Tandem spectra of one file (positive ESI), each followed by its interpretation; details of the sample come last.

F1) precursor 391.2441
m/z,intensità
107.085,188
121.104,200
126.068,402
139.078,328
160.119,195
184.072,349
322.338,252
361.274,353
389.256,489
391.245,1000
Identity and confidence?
Low-mass fragments fit 107.085 C8H11+. Elutes at 7.0 min.

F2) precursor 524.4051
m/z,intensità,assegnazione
104.106,546,C5H14NO+
125.000,134,C2H6O4P+
175.147,41,C13H19+
184.073,1000,C5H15NO4P+
185.079,75,
198.972,48,
240.098,51,C8H19NO5P+
341.301,86,C21H41O3+ (loss of C6H18NO3P)
522.389,136,
524.405,262,precursor
Annotation?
A weak lead: LPC O-19:0, C27H58NO6P, [M+H]+. Estimated probability 0.55. Elutes at 6.8 min.

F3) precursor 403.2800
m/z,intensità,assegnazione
147.042,57,C7H8NaO2+
184.067,177,
363.281,127,
384.362,252,
385.269,1000,C23H38NaO3+ (loss of H2O)
385.360,97,
386.273,170,
387.279,81,
401.278,104,
403.280,637,precursor
What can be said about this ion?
Tentative composition C23H40NaO4+. This scan alone may not settle the call. Estimated probability 0.74. Elutes at 7.4 min.

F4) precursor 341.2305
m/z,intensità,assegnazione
109.066,52,
111.046,91,
125.057,51,
137.059,1000,C8H9O2+
138.064,178,
175.113,95,
203.178,78,C15H23+ (loss of C4H10O5)
231.176,108,
249.175,53,
277.180,160,C17H25O3+ (loss of C2H8O2)
Best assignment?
Ion C19H33O5+, likely [M+H]+ of C19H32O5; structure open. This scan alone may not settle the call. Estimated probability 0.90. Elutes at 6.5 min.
Chance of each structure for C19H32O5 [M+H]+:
COC(=O)CCCCCCCCCCC1(OC)OC(=O)C(C)=C1C, p=0.24
CCOC(=O)CCCCCCCCCCC1(O)OC(=O)C(C)=C1C (in silico), p=0.03
something else, p=0.73

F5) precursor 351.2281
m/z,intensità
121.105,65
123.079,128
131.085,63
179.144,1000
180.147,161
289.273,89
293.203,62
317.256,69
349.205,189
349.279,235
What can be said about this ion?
Low-mass fragments fit 131.085 C10H11+. Elutes at 7.3 min.

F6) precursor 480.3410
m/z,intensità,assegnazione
104.109,84,
184.074,314,
308.268,39,
308.329,581,C21H42N+ (loss of C3H9O6P)
309.332,156,
310.309,1000,C20H40NO+ (loss of C4H11O5P)
311.309,139,
326.345,115,
406.308,50,C21H45NO4P+ (loss of C3H6O2)
480.337,72,
Annotation?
Tentative composition C24H51NO6P+. Likely class: Glycerophospholipids. Estimated probability 0.58. Elutes at 6.8 min.

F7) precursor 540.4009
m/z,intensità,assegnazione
104.106,726,C5H14NO+
125.000,195,C2H6O4P+
181.034,55,
184.025,57,
184.074,1000,
185.072,55,
312.130,48,
360.203,45,
404.317,55,C25H42NO3+ (loss of C2H17O4P)
540.401,224,precursor
What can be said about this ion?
Ion C27H59NO7P+, likely [M+H]+ of C27H58NO7P; structure open. Likely class: Glycerophospholipids. Estimated probability 0.89. Elutes at 6.4 min.
Chance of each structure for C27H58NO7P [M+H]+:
CCCCCCCCCCCCCCCCC(COCC(O)COP(=O)([O-])OCC[N+](C)(C)C)OC (in silico), p=0.12
CCCCCCCCCCCCCCCCCC(O)COCC(O)COP(=O)([O-])OCC[N+](C)(C)C (in silico), p=0.04
something else, p=0.84

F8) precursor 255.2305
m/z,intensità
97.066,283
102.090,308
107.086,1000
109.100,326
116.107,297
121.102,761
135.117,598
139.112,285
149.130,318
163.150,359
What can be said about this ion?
Composition C16H31O2+; not identified further. This scan alone may not settle the call. Elutes at 7.0 min.

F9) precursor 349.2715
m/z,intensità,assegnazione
109.066,56,
123.080,243,C8H11O+
179.142,1000,C12H19O+ (loss of C10H18O2)
180.148,67,
184.071,77,
293.211,244,C18H29O3+ (loss of C4H8)
334.310,95,
347.305,67,
347.350,80,
349.271,435,precursor
Identity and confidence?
Tentative composition C22H37O3+. Estimated probability 0.80. Elutes at 7.7 min.
Chance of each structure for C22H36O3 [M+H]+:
CCCC=Cc1oc(CCCCCCCCCCC(=O)O)c(C)c1C, p=0.10
12,15-Epoxy-13,14-dimethyleicosa-10,12,14-trienoic acid, CCCCCc1oc(C=CCCCCCCCCC(=O)O)c(C)c1C, p=0.08
something else, p=0.82

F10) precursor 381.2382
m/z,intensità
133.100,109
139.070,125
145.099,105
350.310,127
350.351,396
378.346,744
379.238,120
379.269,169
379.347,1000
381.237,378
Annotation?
Tentative composition C23H34NaO3+. Much of the strong signal is not assigned to this ion. Elutes at 6.8 min.

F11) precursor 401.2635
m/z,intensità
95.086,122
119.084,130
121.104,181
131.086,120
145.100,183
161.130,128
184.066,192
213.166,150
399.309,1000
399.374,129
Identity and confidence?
Tentative composition C23H38NaO4+. This scan alone may not settle the call. Elutes at 6.8 min.

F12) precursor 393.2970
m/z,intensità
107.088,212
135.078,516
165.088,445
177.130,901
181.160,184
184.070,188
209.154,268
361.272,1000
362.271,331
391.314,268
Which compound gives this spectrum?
Tentative composition C24H41O4+. This scan alone may not settle the call. Much of the strong signal is not assigned to this ion. Elutes at 7.7 min.

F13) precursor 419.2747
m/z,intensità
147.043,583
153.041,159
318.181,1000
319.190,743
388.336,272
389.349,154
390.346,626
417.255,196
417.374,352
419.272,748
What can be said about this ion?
No confident match or formula. Elutes at 6.7 min.

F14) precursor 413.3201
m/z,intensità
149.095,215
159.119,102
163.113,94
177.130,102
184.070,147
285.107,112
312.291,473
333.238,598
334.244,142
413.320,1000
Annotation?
No confident match or formula. Elutes at 7.3 min.

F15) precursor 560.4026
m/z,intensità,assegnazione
104.107,178,C5H14NO+
146.981,67,C2H5NaO4P+
457.304,22,
499.315,24,
500.315,12,
501.329,1000,C25H51NaO6P+ (loss of C3H9N)
502.333,299,
503.336,46,
560.404,122,precursor
Which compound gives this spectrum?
Probably LPC O-20:0, C28H60NO6P, as [M+Na]+. Estimated probability 0.79. Elutes at 7.1 min.

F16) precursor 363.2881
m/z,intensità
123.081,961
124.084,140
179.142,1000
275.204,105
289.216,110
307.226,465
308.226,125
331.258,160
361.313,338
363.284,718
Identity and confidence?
Candidate ion formulas, none certain: C23H39O3+ (score 0.68, explains 58%). Under C23H39O3+: fragment formulas: 307.226 C19H31O3+, 289.216 C19H29O2+, 179.142 C12H19O+, 123.081 C8H11O+. Neutral losses: C4H8 to 307.226. Elutes at 7.4 min.

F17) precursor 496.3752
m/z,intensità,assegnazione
104.107,607,C5H14NO+
125.000,215,C2H6O4P+
181.024,63,C5H10O5P+
184.073,1000,C5H15NO4P+
185.075,70,
240.098,39,
294.304,31,
379.297,23,
494.359,70,
496.372,224,precursor
Annotation?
Probably LPC O-17:0, C25H54NO6P, as [M+H]+. Estimated probability 0.74. Elutes at 6.4 min.

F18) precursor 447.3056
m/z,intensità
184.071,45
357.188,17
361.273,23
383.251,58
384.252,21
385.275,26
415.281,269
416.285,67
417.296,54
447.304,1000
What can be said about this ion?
Neutral losses: CH2O to 417.296, CH4O to 415.281. Elutes at 7.7 min.

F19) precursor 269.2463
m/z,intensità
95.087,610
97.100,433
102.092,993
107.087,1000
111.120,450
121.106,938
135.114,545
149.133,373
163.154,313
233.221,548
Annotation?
Composition C17H33O2+; not identified further. Much of the strong signal is not assigned to this ion. Elutes at 7.4 min.

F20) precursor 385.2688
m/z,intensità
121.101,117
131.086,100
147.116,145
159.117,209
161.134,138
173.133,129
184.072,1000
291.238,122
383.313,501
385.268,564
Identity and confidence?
Low-mass fragments fit 173.133 C13H17+, 159.117 C12H15+, 131.086 C10H11+, 121.101 C9H13+. Elutes at 7.3 min.

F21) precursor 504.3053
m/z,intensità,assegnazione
104.106,58,C5H14NO+
137.046,77,
176.994,72,
184.076,256,C12H10NO+
195.003,1000,C3H9NaO6P+
240.100,95,
310.308,122,C20H40NO+ (loss of C3H8NaO6P)
461.294,53,
470.384,74,
502.350,77,
Best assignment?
Tentative composition C23H48NNaO7P+. This ion alone may not settle the call. Estimated probability 0.75. Elutes at 6.7 min.

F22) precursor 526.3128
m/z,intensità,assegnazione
98.985,68,H4O4P+
104.108,94,C5H14NO+
125.000,47,C2H6O4P+
155.009,193,C3H8O5P+
173.019,128,C3H10O6P+
184.074,405,
267.268,39,
341.303,1000,C21H41O3+ (loss of C3H8NO6P)
342.304,244,
354.294,109,
Which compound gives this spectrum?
A weak lead: LPS 18:0, C24H48NO9P, [M+H]+. Estimated probability 0.57. Elutes at 6.5 min.

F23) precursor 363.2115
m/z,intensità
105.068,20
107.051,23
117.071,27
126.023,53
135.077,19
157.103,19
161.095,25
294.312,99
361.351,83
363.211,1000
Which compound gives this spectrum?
Composition C19H32NaO5+; not identified further. This ion alone may not settle the call. Elutes at 6.5 min.

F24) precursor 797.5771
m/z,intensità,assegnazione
146.983,25,
184.073,75,
596.505,23,
614.511,1000,
615.513,433,
616.516,97,
738.507,88,C39H74NNaO8P+ (loss of C3H9N)
739.504,57,
740.498,16,
797.576,264,precursor
What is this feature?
Tentative composition C42H83N2NaO8P+. Estimated probability 0.57. Elutes at 6.9 min.

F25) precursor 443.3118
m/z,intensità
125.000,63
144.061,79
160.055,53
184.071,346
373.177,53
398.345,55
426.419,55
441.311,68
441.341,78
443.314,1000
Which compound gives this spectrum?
Unknown. Elutes at 7.1 min.

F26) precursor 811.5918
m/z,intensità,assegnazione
146.981,32,
184.073,53,
596.502,28,
626.502,16,
628.525,1000,
629.529,418,
630.533,95,
752.518,132,C40H76NNaO8P+ (loss of C3H9N)
753.521,55,
811.593,277,precursor
What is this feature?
A weak lead: SM 38:2;O4, C43H85N2O8P, [M+Na]+. Estimated probability 0.70. Elutes at 7.5 min.

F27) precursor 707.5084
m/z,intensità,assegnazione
146.981,154,C2H5NaO4P+
184.073,97,
365.300,247,
377.240,562,
378.245,108,
524.442,1000,
525.445,350,
648.436,288,C35H64NNaO6P+ (loss of C3H9N)
649.441,143,
707.509,174,precursor
Which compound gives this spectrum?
Probably SM 33:3;O2, C38H73N2O6P, as [M+Na]+. Estimated probability 0.88. Elutes at 7.6 min.

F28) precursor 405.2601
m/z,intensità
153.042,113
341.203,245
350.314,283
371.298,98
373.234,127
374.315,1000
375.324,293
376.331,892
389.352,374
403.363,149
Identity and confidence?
Neutral losses: CH4O to 373.234. Elutes at 6.4 min.

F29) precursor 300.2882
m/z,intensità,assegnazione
95.086,264,C7H11+
109.103,144,
117.069,71,
119.086,73,C9H11+ (loss of C9H27NO2)
133.096,78,
145.099,105,
183.119,72,
282.278,1000,C18H36NO+ (loss of H2O)
283.264,914,C18H35O2+ (loss of NH3)
284.263,152,
Which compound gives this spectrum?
Ion C18H38NO2+, likely [M+H]+ of C18H37NO2; structure open. This scan alone may not settle the call. Estimated probability 0.72. Elutes at 6.7 min.

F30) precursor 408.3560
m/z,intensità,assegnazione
126.066,62,C5H8N3O+
128.081,45,C5H10N3O+
305.297,49,
348.333,57,
357.325,48,
376.330,1000,C23H42N3O+ (loss of CH4O)
377.334,253,
389.352,139,
390.354,57,
408.357,190,precursor
Which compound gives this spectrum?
Tentative composition C24H46N3O2+. Estimated probability 0.73. Elutes at 6.4 min.

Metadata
Source given for the study: animalia
Instrument: maXis
Preparation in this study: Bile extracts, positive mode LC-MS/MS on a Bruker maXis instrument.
Material: bile
Method: positive mode LC-MS/MS, maXis
Project: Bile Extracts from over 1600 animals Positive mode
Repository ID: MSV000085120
